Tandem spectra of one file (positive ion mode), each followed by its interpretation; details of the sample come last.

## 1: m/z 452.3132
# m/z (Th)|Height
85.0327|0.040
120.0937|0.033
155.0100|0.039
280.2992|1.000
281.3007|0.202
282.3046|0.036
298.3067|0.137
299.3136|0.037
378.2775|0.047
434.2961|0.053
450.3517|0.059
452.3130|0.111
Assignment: A weak lead: LPE O-17:1, C22H46NO6P, [M+H]+. A better scan would help confirm this. It comes off at 6.9 min.
Annotated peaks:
- 280.2992 C19H38N+
- 378.2775 C19H41NO4P+
- 452.3130 precursor

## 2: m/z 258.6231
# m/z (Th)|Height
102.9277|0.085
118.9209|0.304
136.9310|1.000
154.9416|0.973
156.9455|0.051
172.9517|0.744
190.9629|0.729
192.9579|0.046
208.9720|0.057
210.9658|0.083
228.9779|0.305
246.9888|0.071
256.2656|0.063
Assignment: Reads as inorganic or metal-containing ion. It comes off at 6.2 min.

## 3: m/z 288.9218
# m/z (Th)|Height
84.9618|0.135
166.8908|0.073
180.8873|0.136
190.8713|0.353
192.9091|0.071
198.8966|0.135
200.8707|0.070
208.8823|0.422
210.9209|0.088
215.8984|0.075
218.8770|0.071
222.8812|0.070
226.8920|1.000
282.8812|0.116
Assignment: Reads as inorganic or metal-containing ion. It comes off at 12.3 min.

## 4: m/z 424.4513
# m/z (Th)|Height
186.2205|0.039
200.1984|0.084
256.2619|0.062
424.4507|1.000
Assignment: The ion is C28H58NO+. A better scan would help confirm this. It comes off at 10.9 min.

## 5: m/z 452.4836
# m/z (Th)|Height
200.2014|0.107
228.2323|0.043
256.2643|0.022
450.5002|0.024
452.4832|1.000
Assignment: Ion formula probably C30H62NO+. It comes off at 11.7 min.
Ranked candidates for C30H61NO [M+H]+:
- N-octadecyldodecanamide, CCCCCCCCCCCCCCCCCCNC(=O)CCCCCCCCCCC, p=36%
- 2-decyl-3-methylnonadecanamide, CCCCCCCCCCCCCCCCC(C)C(CCCCCCCCCC)C(N)=O, p=9%
- N-hexadecyltetradecanamide, CCCCCCCCCCCCCCCCNC(=O)CCCCCCCCCCCCC, p=8%
- none of these, p=47%
Annotated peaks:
- 200.2014 C12H26NO+
- 228.2323 C14H30NO+
- 256.2643 C16H34NO+
- 452.4832 precursor

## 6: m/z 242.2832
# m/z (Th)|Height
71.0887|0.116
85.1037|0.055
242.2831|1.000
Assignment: Ion formula probably C16H36N+. A better scan would help confirm this. It comes off at 6.6 min.

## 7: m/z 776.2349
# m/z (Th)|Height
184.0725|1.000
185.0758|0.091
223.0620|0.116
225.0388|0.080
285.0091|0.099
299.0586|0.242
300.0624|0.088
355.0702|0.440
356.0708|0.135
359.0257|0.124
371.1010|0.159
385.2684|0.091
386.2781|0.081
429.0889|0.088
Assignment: Reads as siloxane background ion. A better scan would help confirm this. It comes off at 10.0 min.

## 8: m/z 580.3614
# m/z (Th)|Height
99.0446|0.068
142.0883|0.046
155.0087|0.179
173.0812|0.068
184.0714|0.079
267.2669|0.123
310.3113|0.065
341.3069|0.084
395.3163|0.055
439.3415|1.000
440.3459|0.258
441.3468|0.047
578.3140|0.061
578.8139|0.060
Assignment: The ion is C28H55NO9P+. A better scan would help confirm this. It comes off at 7.4 min.
Annotated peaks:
- 99.0446 C5H7O2+
- 173.0812 C8H13O4+
- 310.3113 C20H40NO+
- 395.3163 C24H43O4+
- 439.3415 C26H47O5+

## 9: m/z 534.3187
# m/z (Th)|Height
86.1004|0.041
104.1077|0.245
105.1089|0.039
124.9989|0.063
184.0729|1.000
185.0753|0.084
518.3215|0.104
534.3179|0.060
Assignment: A weak lead: PC 18:2, C26H48NO8P, [M+H]+. It comes off at 5.3 min.
Annotated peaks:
- 104.1077 C5H14NO+
- 124.9989 C2H6O4P+
- 534.3179 precursor

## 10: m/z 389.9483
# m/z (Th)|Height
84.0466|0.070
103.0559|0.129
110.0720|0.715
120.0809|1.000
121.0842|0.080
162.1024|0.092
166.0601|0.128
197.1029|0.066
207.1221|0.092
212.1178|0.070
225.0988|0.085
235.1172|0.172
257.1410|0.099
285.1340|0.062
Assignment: By mass alone: 162.1024 C9H12N3+, 120.0809 C8H10N+. It comes off at 3.0 min.

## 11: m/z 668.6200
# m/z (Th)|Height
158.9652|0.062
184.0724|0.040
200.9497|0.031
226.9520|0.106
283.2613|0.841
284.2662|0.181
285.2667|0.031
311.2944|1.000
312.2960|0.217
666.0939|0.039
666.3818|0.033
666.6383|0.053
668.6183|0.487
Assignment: Ion formula probably C41H82NO5+. A better scan would help confirm this. It comes off at 9.4 min.

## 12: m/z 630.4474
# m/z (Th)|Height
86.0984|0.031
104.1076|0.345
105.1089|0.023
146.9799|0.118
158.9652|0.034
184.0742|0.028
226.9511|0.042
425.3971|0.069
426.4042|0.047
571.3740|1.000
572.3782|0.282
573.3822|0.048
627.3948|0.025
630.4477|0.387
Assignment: Probably LPC 24:0, C32H66NO7P, as [M+Na]+. It comes off at 9.3 min.
Annotated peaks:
- 104.1076 C5H14NO+
- 425.3971 C27H53O3+
- 571.3740 C29H57NaO7P+
- 630.4477 precursor

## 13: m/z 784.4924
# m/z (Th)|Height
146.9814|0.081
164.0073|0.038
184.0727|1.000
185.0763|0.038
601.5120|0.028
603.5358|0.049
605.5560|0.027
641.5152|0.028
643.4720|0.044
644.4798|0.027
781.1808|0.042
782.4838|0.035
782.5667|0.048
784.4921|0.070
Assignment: Ion formula probably C43H72NNaO8P+. Class: Glycerophospholipids. It comes off at 9.6 min.
Annotated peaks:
- 146.9814 C2H5NaO4P+
- 603.5358 C39H71O4+
- 784.4921 precursor

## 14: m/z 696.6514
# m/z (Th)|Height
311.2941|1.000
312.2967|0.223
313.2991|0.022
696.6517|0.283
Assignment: Ion formula probably C43H86NO5+. It comes off at 12.1 min.
Ranked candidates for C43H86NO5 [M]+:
- 2-hydroxyethyl-methyl-bis(2-octadecanoyloxyethyl)azanium, CCCCCCCCCCCCCCCCCC(=O)OCC[N+](C)(CCO)CCOC(=O)CCCCCCCCCCCCCCCCC, p=48%
- none of these, p=52%
Annotated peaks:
- 311.2941 C20H39O2+
- 696.6517 precursor

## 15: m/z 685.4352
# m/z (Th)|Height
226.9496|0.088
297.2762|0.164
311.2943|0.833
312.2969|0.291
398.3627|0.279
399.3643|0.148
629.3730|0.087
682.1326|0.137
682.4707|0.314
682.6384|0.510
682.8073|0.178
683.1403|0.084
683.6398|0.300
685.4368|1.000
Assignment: The ion is C42H63NaO4P+. This ion alone may not settle the call. It comes off at 11.2 min.

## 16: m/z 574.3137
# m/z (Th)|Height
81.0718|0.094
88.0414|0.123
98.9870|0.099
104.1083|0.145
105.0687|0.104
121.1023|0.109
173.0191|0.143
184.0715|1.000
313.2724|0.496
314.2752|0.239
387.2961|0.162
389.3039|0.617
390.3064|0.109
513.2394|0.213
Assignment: Ion formula probably C28H49NO9P+. It comes off at 6.6 min.

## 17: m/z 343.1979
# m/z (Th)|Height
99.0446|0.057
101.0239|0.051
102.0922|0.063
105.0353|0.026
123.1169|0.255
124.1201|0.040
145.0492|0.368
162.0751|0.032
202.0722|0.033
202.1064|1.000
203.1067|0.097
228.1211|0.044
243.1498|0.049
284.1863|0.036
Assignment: By mass alone: 123.1169 C9H15+, 101.0239 C4H5O3+, 99.0446 C5H7O2+. It comes off at 2.9 min.

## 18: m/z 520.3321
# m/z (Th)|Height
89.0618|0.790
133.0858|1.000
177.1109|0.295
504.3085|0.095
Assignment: The ion is C22H50NO12+. A better scan would help confirm this. It comes off at 3.2 min.

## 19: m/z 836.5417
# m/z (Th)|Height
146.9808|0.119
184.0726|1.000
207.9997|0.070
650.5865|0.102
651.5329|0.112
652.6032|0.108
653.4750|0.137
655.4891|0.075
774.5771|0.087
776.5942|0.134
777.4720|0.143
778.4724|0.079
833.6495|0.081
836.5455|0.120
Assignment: [M+H]+ of C46H78NO10P; a weak lead is CCCc1oc(CCCCCCCCC(=O)OCC(COP(=O)([O-])OCC[N+](C)(C)C)OC(=O)CCCC=CCC=CCC=CCC=CCCCCCO)c(C)c1C or something close to it. Class: Glycerophospholipids. A better scan would help confirm this. It comes off at 8.7 min.
Annotated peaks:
- 146.9808 C3HNO6+•
- 207.9997 C5H7NO6P+
- 650.5865 C44H76NO2+
- 652.6032 C44H78NO2+
- 655.4891 C34H72O9P+
- 777.4720 C43H70O10P+
- 836.5455 precursor

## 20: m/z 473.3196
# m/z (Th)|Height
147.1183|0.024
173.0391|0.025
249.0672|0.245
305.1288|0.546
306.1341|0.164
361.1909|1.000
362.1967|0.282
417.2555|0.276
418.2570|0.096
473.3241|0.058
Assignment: C29H46O3P+; most likely C29H45O3P as [M+H]+. No structure assigned. It comes off at 9.2 min.

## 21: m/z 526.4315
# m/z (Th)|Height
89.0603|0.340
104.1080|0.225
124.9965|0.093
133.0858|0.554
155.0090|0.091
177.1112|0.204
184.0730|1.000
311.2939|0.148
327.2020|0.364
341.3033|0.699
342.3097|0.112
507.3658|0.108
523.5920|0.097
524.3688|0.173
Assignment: By mass alone: 133.0858 C6H13O3+, 89.0603 C4H9O2+. It comes off at 7.6 min.

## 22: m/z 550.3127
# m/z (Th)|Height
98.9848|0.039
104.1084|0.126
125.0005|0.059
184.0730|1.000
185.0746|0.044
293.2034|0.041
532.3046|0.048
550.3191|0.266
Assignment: C26H49NO9P+; most likely C26H48NO9P as [M+H]+. No structure assigned. Class: Glycerophospholipids. It comes off at 5.0 min.
Annotated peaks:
- 125.0005 C2H6O4P+
- 532.3046 C26H47NO8P+
- 550.3191 precursor

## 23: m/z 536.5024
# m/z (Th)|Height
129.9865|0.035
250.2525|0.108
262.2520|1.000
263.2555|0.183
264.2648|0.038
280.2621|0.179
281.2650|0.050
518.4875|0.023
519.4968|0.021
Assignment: A weak lead: Cer 34:2;O2, C34H65NO3, [M+H]+. This ion alone may not settle the call. It comes off at 10.3 min.
Annotated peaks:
- 250.2525 C17H32N+
- 262.2520 C18H32N+

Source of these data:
Organism: Mus musculus
Acquired on: impact
Preparation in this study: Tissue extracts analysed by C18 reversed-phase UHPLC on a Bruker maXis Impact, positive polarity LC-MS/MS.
Sample: treatment: GBS colonization; material: cervix; method: C18 RP-UHPLC positive maXis Impact
Tags: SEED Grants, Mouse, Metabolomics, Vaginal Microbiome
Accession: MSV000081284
